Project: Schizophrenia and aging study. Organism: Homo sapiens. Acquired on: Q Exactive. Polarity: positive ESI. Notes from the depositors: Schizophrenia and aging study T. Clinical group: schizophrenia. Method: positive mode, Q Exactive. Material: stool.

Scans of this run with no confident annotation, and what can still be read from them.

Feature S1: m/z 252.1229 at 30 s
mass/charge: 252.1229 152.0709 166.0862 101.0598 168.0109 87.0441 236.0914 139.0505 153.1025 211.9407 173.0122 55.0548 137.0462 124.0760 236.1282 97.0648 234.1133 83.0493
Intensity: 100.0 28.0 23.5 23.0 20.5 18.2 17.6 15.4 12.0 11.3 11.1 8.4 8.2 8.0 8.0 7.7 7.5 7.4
ann: [C13H18NO4+ (precursor)] [C8H10NO2+] [C9H12NO2+] [C5H9O2+] - [C4H7O2+] [C12H14NO4+] - - - - [C4H7+] - [C7H10NO+] - [C6H9O+] [C13H16NO3+] [C5H7O+]
What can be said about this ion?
C13H18NO4+; most likely C13H17NO4 as [M+H]+. No structure assigned.
Possible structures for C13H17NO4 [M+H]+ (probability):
  0.14 5-(4-acetamidophenoxy)pentanoic acid, CC(=O)Nc1ccc(OCCCCC(=O)O)cc1
  0.04 5-(3-acetamidophenoxy)pentanoic acid, CC(=O)Nc1cccc(OCCCCC(=O)O)c1
  0.82 something else

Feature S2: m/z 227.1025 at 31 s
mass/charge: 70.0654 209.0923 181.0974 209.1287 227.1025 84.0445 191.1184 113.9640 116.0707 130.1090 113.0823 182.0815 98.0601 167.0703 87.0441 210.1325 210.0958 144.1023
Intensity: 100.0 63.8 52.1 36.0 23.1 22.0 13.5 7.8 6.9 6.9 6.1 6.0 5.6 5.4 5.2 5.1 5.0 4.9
ann: [C4H8N+] [C10H13N2O3+] [C9H13N2O2+] - [C10H15N2O4+ (precursor)] [C4H6NO+] - - [C5H10NO2+] - - [C9H12NO3+] [C5H8NO+] [C9H11O3+] [C4H7O2+] - - [C7H14NO2+]
Annotation?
[M+H]+ of C10H14N2O4; probably Cyclo(Pro-Glu), O=C(O)CCC1NC(=O)C2CCCN2C1=O or a near isomer. Likely class: Carboxylic acids and derivatives.
Possible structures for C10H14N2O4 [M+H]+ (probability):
  0.72 Cyclo(Pro-Glu), O=C(O)CCC1NC(=O)C2CCCN2C1=O
  0.28 something else

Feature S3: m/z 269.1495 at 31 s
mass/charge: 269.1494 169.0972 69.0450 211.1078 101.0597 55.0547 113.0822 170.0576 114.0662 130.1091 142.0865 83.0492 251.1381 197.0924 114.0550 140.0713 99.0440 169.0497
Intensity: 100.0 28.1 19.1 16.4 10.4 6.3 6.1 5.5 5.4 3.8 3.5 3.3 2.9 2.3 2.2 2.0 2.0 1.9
ann: [C13H21N2O4+ (precursor)] [C8H13N2O2+] [C3H5N2+] [C10H15N2O3+] [C5H9O2+] [C4H7+] - [C8H10O4+•] - - [C7H12NO2+] [C5H7O+] - [C9H13N2O3+] [C5H8NO2+] [C7H10NO2+] [C5H7O2+] [C8H9O4+]
Which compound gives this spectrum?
Ion formula probably C13H21N2O4+.

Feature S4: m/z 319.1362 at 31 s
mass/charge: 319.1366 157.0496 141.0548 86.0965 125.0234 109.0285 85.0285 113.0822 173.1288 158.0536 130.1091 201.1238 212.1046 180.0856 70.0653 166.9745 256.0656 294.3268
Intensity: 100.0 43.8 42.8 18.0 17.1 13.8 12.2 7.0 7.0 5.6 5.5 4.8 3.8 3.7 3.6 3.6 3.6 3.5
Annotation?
Fragments with one fitting formula: 173.1288 C8H17N2O2+, 141.0548 C7H9O3+, 125.0234 C6H5O3+, 113.0822 C4H9N4+, 109.0285 C6H5O2+, 86.0965 C5H12N+, 85.0285 C4H5O2+, 70.0653 C4H8N+. Formula: undetermined. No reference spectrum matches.

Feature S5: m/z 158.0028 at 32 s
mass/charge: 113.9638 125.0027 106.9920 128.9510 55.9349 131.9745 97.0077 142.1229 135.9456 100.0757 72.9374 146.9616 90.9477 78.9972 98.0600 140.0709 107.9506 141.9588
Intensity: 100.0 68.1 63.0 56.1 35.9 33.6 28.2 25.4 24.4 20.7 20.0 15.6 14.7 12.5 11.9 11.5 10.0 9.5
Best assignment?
Likely inorganic or metal-containing ion.

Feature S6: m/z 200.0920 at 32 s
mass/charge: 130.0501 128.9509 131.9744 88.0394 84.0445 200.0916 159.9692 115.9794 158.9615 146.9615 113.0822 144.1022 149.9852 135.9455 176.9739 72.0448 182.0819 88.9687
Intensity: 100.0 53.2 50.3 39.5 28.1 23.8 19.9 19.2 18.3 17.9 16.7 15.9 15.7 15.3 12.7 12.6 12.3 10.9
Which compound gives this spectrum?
C9H14NO4+; most likely C9H13NO4 as [M+H]+. No structure assigned.

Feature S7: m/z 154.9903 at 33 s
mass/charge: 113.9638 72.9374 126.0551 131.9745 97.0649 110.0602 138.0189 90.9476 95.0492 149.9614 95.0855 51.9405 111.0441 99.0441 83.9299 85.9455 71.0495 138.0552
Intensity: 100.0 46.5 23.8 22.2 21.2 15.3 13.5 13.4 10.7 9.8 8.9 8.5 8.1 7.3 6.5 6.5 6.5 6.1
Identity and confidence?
Likely inorganic or metal-containing ion.

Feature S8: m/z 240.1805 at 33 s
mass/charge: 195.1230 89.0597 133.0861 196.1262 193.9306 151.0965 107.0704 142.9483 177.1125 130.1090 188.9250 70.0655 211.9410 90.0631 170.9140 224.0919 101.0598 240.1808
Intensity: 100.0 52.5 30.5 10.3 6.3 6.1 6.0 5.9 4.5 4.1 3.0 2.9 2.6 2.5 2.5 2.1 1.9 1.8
ann: [C8H19O5+] [C4H9O2+] - - - [C6H15O4+] [C4H11O3+] - [C8H17O4+] - - - - - - - - [C10H26NO5+ (precursor)]
Which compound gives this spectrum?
[M+NH4]+ of C10H22O5, probably 3,6,9,12-Tetraoxatetradecan-1-ol, CCOCCOCCOCCOCCO. Likely class: Organooxygen compounds.
Possible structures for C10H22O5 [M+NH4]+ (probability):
  0.72 3,6,9,12-Tetraoxatetradecan-1-ol, CCOCCOCCOCCOCCO
  0.28 something else
